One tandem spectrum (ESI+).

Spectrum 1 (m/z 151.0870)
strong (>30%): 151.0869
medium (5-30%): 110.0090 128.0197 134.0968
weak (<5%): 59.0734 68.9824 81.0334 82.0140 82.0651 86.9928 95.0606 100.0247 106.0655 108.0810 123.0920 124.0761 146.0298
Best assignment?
Ion formula C8H11N2O+; adduct and structure open. A better scan would help confirm this. It comes off at 0.9 min.

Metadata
Organism or sample type: Homo sapiens
Instrument: Q Exactive
Study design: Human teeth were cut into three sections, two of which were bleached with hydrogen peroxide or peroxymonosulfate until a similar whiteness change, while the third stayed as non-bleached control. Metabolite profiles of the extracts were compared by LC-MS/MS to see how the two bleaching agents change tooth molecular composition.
Treatment: peroxymonosulfate bleaching
Material: tooth crown (enamel and dentin)
Method: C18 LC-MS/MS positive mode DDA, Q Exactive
Study: phase 3 300 human teeth samples
Tags: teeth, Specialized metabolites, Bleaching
